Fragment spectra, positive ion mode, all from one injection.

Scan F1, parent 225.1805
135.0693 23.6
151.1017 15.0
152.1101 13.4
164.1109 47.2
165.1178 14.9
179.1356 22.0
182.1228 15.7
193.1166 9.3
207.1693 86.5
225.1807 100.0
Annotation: Mass differences fit H2O to 207.1693. It comes off at 2.8 min.

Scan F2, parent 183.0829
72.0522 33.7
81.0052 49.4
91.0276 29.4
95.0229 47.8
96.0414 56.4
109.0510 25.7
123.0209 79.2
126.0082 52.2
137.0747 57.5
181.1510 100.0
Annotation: No annotation. It comes off at 3.3 min.

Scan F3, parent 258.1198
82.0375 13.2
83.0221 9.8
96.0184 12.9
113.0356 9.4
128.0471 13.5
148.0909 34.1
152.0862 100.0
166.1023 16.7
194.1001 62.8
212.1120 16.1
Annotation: By mass alone: 96.0184 C3H2N3O+. It comes off at 3.1 min.

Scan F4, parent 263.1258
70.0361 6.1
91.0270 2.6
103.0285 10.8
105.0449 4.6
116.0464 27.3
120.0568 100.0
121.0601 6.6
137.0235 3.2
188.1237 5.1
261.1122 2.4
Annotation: Formula candidates: C10H19N2O6+ (score 0.55, explains 75%). If right, neutral C10H18N2O6, [M+H]+. It comes off at 2.4 min.

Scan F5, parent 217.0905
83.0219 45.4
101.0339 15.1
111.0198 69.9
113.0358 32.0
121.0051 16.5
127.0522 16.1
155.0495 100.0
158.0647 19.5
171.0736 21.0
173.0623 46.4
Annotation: By mass alone: 101.0339 C3H5N2O2+. It comes off at 2.8 min.

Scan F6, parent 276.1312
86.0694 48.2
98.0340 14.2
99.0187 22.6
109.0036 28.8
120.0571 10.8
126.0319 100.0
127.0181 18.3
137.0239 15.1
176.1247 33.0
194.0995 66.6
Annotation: By mass alone: 99.0187 C3H3N2O2+, 98.0340 C3H4N3O+. It comes off at 2.6 min.

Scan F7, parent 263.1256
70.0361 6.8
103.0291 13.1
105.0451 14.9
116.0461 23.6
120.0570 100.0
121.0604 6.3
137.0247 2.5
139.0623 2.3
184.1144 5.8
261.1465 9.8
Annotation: By mass alone: 105.0451 C6H5N2+. Formula candidates: C11H15N6O2+ (score 0.15, explains 62%). It comes off at 2.4 min.

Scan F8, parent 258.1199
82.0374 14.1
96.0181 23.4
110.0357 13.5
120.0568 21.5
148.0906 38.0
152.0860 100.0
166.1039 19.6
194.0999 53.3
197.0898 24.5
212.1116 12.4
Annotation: Unassigned. It comes off at 3.1 min.

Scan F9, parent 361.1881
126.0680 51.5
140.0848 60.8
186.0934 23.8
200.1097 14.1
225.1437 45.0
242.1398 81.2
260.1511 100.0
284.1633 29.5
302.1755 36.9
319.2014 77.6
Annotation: Ion formula probably C18H25N4O4+. It comes off at 2.4 min.

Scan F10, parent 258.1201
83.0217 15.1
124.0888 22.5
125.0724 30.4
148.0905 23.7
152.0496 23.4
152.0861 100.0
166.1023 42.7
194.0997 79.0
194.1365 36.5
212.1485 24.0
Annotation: Unknown. It comes off at 3.1 min.

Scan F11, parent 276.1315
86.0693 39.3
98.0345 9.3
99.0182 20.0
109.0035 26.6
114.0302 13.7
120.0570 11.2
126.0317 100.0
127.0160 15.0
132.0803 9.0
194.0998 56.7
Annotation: By mass alone: 132.0803 C9H10N+, 99.0182 C3H3N2O2+, 98.0345 C3H4N3O+. It comes off at 2.6 min.

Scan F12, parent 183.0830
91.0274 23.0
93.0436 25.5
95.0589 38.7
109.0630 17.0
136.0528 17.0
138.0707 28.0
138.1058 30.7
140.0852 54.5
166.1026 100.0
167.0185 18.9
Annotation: No annotation. It comes off at 3.3 min.

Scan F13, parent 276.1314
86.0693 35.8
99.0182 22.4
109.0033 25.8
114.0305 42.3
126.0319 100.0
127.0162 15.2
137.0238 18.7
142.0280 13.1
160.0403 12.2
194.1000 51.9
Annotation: By mass alone: 99.0182 C3H3N2O2+. It comes off at 2.7 min.

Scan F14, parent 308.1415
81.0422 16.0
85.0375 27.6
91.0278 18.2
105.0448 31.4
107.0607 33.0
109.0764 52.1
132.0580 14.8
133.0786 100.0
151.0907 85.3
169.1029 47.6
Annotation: By mass alone: 109.0764 C6H9N2+, 107.0607 C6H7N2+, 105.0448 C6H5N2+. It comes off at 2.6 min.

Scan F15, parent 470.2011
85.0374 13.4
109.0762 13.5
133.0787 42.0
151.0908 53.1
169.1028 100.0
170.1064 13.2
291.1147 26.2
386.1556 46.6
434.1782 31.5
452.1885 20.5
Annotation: Mass differences fit H2O to 452.1885, 2 H2O to 434.1782. By mass alone: 109.0762 C6H9N2+. It comes off at 2.6 min.

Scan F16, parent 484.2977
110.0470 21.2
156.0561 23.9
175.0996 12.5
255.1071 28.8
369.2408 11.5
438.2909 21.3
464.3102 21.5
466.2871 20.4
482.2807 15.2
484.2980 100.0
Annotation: Mass differences fit H2O to 466.2871, CH2O2 to 438.2909. It comes off at 3.3 min.

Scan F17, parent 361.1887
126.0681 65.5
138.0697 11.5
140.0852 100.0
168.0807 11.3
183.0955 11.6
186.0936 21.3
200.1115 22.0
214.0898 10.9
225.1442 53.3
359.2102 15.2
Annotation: Not annotated. It comes off at 2.5 min.

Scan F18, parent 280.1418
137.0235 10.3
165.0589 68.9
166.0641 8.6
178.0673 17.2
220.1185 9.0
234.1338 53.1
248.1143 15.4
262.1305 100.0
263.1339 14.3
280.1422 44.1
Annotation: Mass differences fit H2O to 262.1305, CH4O to 248.1143. It comes off at 3.0 min.

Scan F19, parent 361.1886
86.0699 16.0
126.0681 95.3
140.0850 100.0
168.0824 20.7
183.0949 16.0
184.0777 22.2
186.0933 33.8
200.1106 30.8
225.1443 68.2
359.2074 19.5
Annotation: Not annotated. It comes off at 2.5 min.

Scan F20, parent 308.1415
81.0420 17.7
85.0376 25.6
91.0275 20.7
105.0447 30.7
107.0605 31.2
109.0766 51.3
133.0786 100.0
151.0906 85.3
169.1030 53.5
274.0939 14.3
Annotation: By mass alone: 109.0766 C6H9N2+, 107.0605 C6H7N2+, 105.0447 C6H5N2+. It comes off at 2.6 min.

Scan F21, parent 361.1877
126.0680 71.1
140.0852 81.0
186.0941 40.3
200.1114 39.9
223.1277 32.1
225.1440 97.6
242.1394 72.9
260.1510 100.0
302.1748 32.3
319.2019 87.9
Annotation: Ion formula probably C18H25N4O4+. Some main peaks are unassigned, so the spectrum may be mixed. It comes off at 2.4 min.

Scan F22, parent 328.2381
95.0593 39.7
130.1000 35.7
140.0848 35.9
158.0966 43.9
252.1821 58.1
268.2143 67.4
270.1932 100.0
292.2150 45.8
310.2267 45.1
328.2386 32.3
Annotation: Mass differences fit H2O to 310.2267, 2 H2O to 292.2150. By mass alone: 158.0966 C11H12N+. It comes off at 3.3 min.

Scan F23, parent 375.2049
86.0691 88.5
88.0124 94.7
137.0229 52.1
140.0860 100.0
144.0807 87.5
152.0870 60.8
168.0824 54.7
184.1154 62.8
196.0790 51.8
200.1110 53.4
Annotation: By mass alone: 144.0807 C10H10N+. It comes off at 2.8 min.

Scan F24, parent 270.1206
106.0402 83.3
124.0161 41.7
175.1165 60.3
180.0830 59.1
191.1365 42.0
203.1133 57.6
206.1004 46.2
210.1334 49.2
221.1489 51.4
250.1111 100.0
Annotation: No confident match or formula. It comes off at 2.9 min.

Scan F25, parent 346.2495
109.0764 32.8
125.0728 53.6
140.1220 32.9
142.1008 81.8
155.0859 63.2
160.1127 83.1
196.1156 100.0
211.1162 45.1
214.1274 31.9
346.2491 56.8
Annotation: By mass alone: 160.1127 C11H14N+, 155.0859 C12H11+, 109.0764 C6H9N2+. It comes off at 3.4 min.

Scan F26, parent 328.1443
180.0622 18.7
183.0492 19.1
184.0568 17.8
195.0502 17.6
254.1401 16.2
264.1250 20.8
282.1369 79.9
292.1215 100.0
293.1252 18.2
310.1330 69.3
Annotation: Mass differences fit H2O to 310.1330, 2 H2O to 292.1215, CH2O2 to 282.1369. It comes off at 3.2 min.

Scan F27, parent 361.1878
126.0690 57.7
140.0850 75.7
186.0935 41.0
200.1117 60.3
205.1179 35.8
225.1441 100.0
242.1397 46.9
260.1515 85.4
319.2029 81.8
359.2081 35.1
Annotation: Ion formula probably C18H25N4O4+. Some main peaks are unassigned, so the spectrum may be mixed. It comes off at 2.4 min.

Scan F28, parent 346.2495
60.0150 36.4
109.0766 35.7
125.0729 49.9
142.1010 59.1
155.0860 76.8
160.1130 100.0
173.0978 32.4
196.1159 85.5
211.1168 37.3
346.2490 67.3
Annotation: By mass alone: 155.0860 C12H11+, 109.0766 C6H9N2+. It comes off at 3.4 min.

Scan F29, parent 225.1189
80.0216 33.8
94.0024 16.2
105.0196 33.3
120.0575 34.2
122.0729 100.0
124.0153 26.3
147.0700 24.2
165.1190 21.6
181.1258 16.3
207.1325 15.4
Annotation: No confident match or formula. It comes off at 2.4 min.

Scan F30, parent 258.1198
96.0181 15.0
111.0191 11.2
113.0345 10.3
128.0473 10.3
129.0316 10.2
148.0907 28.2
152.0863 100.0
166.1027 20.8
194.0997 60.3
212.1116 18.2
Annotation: By mass alone: 113.0345 C4H5N2O2+, 111.0191 C4H3N2O2+. It comes off at 2.9 min.

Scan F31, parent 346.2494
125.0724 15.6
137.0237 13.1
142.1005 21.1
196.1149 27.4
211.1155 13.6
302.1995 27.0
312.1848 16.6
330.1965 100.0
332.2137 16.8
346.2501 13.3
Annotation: No annotation. It comes off at 3.3 min.

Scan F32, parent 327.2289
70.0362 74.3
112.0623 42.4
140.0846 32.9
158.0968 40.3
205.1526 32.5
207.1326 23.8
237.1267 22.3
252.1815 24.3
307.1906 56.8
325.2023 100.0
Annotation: Not annotated. It comes off at 3.0 min.

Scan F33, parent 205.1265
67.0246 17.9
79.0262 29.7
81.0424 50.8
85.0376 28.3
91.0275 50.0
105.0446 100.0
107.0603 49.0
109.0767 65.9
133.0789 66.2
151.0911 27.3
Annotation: No confident match or formula. It comes off at 2.7 min.

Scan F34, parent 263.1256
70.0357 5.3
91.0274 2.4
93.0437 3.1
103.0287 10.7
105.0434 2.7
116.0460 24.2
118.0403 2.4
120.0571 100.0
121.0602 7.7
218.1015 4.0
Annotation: Unassigned. It comes off at 2.4 min.

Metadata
Organism listed for the study: Several mushrooms species
MS platform: impact HD
Run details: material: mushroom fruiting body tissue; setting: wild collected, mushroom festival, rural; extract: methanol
Study: Mount Pisgah Mushrooms 2019 Samples
